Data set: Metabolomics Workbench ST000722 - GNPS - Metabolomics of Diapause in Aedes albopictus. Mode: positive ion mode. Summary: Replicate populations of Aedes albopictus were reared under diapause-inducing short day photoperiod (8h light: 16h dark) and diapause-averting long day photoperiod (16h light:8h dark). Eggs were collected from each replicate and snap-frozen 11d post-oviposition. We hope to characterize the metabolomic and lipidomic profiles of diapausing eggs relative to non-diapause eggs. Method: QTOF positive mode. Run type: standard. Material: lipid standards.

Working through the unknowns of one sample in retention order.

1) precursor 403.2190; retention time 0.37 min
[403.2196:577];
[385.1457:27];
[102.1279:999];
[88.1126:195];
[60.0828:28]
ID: By mass alone: 102.1279 C6H16N+, 88.1126 C5H14N+. Ranked ion formulas (unconfirmed): C26H31N2S+ (68% of fragment height).

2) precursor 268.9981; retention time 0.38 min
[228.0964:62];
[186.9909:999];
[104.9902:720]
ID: Likely salt cluster ion: C6H9O6Na4+. Confidence 0.97.

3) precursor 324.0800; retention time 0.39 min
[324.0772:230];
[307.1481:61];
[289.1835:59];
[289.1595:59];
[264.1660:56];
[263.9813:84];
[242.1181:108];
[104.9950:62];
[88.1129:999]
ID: By mass alone: 88.1129 C5H14N+. Ranked ion formulas (unconfirmed): C16H19ClNO2S+ (45% of fragment height).

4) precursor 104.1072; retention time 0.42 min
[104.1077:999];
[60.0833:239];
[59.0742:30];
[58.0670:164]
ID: Composition C5H14NO+; not identified further. A better scan would help confirm this.

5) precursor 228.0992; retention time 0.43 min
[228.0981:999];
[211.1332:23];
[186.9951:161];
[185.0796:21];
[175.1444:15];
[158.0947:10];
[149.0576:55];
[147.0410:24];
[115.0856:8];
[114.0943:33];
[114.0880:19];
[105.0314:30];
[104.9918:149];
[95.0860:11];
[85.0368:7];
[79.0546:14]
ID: Composition C12H15NNaO2+; not identified further. Another ion of the same compound would help confirm this.

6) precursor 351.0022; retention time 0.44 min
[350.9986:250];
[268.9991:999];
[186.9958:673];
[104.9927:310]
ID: Likely salt cluster ion: C8H12O8Na5+. Confidence 0.88.

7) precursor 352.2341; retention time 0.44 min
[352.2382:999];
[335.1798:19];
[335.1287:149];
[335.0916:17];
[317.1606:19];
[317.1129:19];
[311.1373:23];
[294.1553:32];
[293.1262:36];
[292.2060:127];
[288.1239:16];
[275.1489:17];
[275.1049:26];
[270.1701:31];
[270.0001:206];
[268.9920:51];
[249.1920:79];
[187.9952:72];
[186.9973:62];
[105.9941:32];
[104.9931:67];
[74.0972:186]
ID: By mass alone: 74.0972 C4H12N+.

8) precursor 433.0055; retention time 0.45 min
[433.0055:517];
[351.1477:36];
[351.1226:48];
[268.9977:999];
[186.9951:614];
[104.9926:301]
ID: Likely salt cluster ion: C10H15O10Na6+. Confidence 0.83.
